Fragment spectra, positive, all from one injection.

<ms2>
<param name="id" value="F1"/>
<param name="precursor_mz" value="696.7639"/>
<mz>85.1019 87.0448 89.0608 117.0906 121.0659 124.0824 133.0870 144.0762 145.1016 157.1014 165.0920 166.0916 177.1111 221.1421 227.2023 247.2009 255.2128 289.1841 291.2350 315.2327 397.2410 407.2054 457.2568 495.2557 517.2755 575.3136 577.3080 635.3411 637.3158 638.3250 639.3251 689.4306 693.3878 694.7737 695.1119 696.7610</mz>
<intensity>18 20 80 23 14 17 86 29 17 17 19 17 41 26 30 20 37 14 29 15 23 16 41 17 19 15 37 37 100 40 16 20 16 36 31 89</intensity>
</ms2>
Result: By mass alone: 157.1014 C12H13+, 145.1016 C11H13+, 144.0762 C5H10N3O2+, 87.0448 C4H7O2+, 85.1019 C6H13+. RT 367 s.

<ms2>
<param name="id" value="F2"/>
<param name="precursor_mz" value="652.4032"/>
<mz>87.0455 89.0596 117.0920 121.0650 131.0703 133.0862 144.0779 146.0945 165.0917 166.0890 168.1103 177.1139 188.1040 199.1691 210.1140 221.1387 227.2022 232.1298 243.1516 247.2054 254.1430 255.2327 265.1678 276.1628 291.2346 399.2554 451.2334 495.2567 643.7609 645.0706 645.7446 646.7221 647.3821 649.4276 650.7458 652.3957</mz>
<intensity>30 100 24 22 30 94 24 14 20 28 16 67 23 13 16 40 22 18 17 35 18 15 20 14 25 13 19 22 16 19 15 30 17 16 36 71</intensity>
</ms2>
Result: By mass alone: 165.0917 C10H13O2+, 131.0703 C6H11O3+, 121.0650 C8H9O+, 89.0596 C4H9O2+. Possible markers: 89.0596 (polyethylene glycol unit). RT 367 s.

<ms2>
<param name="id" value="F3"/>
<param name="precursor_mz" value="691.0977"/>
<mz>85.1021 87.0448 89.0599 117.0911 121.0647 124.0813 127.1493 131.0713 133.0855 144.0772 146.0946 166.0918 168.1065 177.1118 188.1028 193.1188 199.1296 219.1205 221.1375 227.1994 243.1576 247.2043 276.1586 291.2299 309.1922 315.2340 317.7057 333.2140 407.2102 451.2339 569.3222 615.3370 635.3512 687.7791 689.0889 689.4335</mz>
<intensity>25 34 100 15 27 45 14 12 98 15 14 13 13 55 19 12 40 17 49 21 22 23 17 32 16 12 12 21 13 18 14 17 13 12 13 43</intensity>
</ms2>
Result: By mass alone: 117.0911 C6H13O2+, 89.0599 C4H9O2+, 87.0448 C4H7O2+. Possible markers: 89.0599 (polyethylene glycol unit). RT 367 s.

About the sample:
Organism or sample type: Homo sapiens
Mass spectrometer: maXis impact HD
Run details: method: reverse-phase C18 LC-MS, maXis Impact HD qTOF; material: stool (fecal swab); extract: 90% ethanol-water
Project: American Gut Phase 1 - Metabolomics
Keywords: human, stool, fecal, metabolome
